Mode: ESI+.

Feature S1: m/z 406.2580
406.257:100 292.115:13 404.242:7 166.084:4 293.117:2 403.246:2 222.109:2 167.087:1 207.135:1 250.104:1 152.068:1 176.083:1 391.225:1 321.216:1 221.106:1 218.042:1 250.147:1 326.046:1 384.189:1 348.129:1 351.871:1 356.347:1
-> Best ion formula, uncertain: C21H37NNaO5+. Another ion of the same compound would help confirm this. Observed at 255 s.
Peaks: 406.257: C21H37NNaO5+ (precursor); 292.115: C13H19NNaO5+; 250.104: C11H17NNaO4+; 222.109: C10H17NNaO3+; 207.135: C11H20NaO2+; 166.084: C7H13NNaO2+; 152.068: C6H11NNaO2+

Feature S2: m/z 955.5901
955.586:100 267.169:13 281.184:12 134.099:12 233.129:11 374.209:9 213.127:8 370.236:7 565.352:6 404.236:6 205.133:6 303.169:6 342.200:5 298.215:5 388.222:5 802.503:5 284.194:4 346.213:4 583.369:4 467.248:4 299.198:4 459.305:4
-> Best ion formula, uncertain: C49H79N8O11+. Observed at 321 s.
Ranked candidates for C49H78N8O11 [M+H]+: Desmethoxymajusculamide C, CCC(C)C1OC(=O)C(C)C(CC)NC(=O)C(C)NC(=O)C(C)(C)C(=O)C(C)NC(=O)C(Cc2ccccc2)N(C)C(=O)C(C(C)C)N(C)C(=O)CNC(=O)C(C(C)CC)N(C)C(=O)CNC1=O 0.20; CCC(C)C1OC(=O)C(C)C(CC)NC(=O)C(C)NC(=O)C(C)(C)C(=O)C(C)NC(=O)C(Cc2ccccc2)N(C)C(=O)C(C(C)C)N(C)C(=O)CNC(=O)C(CC(C)C)N(C)C(=O)CNC1=O 0.07; something else 0.73
Peaks: 955.586: C49H79N8O11+ (precursor); 233.129: C13H17N2O2+; 213.127: C15H17O+; 205.133: C12H17N2O+

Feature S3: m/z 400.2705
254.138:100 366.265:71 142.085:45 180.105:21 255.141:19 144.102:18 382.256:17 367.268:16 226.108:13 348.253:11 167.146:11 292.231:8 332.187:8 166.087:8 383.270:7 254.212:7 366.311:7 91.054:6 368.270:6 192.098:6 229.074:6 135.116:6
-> Best ion formula, uncertain: C21H38NO6+. Observed at 330 s.
Peaks: 382.256: C21H36NO5+ (H2O lost); 254.212: C15H28NO2+; 254.138: C13H20NO4+; 226.108: C11H16NO4+; 166.087: C9H12NO2+; 144.102: C7H14NO2+; 142.085: C7H12NO2+; 135.116: C10H15+; 91.054: C7H7+

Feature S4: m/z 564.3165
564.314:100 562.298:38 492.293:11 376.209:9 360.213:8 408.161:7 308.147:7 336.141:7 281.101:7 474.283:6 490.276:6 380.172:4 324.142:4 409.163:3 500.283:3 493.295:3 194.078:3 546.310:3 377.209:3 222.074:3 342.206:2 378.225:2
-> Best ion formula, uncertain: C28H47NNaO9+. Observed at 381 s.
Peaks: 564.314: C28H47NNaO9+ (precursor); 408.161: C18H27NNaO8+; 377.209: C25H29O3+; 342.206: C19H29NNaO3+; 194.078: C8H13NNaO3+

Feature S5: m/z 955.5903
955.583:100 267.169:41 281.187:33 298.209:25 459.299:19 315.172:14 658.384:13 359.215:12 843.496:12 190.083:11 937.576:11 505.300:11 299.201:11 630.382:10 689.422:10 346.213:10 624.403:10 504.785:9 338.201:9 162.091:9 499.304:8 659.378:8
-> Best ion formula, uncertain: C49H79N8O11+. Observed at 382 s.
Ranked candidates for C49H78N8O11 [M+H]+: Desmethoxymajusculamide C, CCC(C)C1OC(=O)C(C)C(CC)NC(=O)C(C)NC(=O)C(C)(C)C(=O)C(C)NC(=O)C(Cc2ccccc2)N(C)C(=O)C(C(C)C)N(C)C(=O)CNC(=O)C(C(C)CC)N(C)C(=O)CNC1=O 0.29; CCC(C)C1OC(=O)C(C)C(CC)NC(=O)C(C)NC(=O)C(C)(C)C(=O)C(C)NC(=O)C(Cc2ccccc2)N(C)C(=O)C(C(C)C)N(C)C(=O)CNC(=O)C(CC(C)C)N(C)C(=O)CNC1=O 0.05; something else 0.66
Peaks: 955.583: C49H79N8O11+ (precursor); 937.576: C49H77N8O10+ (H2O lost); 338.201: C12H28N5O6+; 162.091: C10H12NO+

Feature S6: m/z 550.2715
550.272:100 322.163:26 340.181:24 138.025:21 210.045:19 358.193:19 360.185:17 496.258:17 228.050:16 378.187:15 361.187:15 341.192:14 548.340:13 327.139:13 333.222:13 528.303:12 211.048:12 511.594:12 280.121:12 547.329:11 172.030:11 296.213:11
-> Best ion formula, uncertain: C34H36N3O4+. Another ion of the same compound would help confirm this. Observed at 408 s.
Peaks: 550.272: C34H36N3O4+ (precursor); 496.258: C31H34N3O3+ (C3H2O lost); 378.187: C27H24NO+; 361.187: C23H25N2O2+; 358.193: C23H24N3O+; 341.192: C25H25O+; 340.181: C23H22N3+; 333.222: C24H29O+; 327.139: C23H19O2+; 322.163: C24H20N+; 296.213: C19H26N3+; 211.048: C12H7N2O2+

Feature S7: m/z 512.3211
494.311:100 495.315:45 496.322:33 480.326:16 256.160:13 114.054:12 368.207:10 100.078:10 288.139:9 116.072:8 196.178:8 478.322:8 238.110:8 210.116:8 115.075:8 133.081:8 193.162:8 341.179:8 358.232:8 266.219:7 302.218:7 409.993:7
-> Best ion formula, uncertain: C27H46NO8+. Observed at 417 s.
Peaks: 494.311: C27H44NO7+ (H2O lost); 368.207: C19H30NO6+; 238.110: C12H16NO4+; 116.072: C5H10NO2+; 115.075: C6H11O2+; 114.054: C5H8NO2+

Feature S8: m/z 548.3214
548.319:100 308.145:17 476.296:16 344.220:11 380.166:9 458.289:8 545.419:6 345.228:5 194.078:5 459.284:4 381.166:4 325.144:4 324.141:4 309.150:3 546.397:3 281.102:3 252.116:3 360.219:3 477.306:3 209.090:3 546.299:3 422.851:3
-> Best ion formula, uncertain: C28H47NNaO8+. Observed at 462 s.
Ranked candidates for C28H47NO8 [M+Na]+: Tumonoic Acid B, CCCCCCCC=C(C)C(O)C(C)C(=O)N1CCCC1C(=O)OC(C(=O)OC(C)C(=O)O)C(C)CC 0.38; something else 0.62
Peaks: 548.319: C28H47NNaO8+ (precursor); 360.219: C21H30NO4+; 308.145: C14H23NNaO5+; 194.078: C8H13NNaO3+

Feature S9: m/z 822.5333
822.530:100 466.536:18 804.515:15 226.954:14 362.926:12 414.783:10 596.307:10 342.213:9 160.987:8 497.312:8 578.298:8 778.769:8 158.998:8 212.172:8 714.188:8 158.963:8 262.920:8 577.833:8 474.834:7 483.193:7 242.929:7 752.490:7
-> Best ion formula, uncertain: C43H77NNaO12+. Another ion of the same compound would help confirm this. Observed at 585 s.

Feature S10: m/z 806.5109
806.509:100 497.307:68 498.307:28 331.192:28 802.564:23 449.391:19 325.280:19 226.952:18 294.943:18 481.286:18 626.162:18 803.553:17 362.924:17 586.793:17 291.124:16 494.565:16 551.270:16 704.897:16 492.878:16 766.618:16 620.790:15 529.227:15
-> Best ion formula, uncertain: C43H74NaO12+. What was isolated is the M+1 isotope of that ion. Observed at 590 s.

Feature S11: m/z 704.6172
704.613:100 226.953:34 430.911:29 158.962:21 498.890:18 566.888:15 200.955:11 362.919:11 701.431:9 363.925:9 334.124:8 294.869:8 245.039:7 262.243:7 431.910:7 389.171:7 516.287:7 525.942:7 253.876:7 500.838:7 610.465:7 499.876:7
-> Best ion formula, uncertain: C42H83NNaO5+. Another ion of the same compound would help confirm this. Some main peaks are unassigned, so the spectrum may be mixed. Observed at 646 s.

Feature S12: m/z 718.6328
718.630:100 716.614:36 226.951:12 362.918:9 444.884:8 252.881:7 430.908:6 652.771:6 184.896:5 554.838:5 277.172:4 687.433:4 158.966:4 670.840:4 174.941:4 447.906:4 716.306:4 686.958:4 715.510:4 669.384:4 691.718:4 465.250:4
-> Composition C43H85NNaO5+; not identified further. Another ion of the same compound would help confirm this. Observed at 667 s.

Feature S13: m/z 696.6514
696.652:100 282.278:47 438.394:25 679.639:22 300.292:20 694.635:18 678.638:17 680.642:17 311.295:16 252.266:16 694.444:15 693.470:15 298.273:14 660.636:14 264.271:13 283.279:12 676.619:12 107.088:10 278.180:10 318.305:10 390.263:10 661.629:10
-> Likely the lipid Cer 43:1;O4 (C43H85NO5, [M+H]+). Observed at 670 s.
Peaks: 696.652: C43H86NO5+ (precursor); 678.638: C43H84NO4+ (H2O lost); 660.636: C43H82NO3+ (2 H2O lost); 438.394: C27H52NO3+; 311.295: C20H39O2+; 300.292: C18H38NO2+; 298.273: C18H36NO2+; 282.278: C18H36NO+; 264.271: C18H34N+; 252.266: C17H34N+

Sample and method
Organism: Cyanobacteria
Mass spectrometer: maXis
Preparation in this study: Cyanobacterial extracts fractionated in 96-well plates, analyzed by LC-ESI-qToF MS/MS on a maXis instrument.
Sample: method: LC-ESI-qToF MS/MS, maXis
Study: Cyanobacteria
Repository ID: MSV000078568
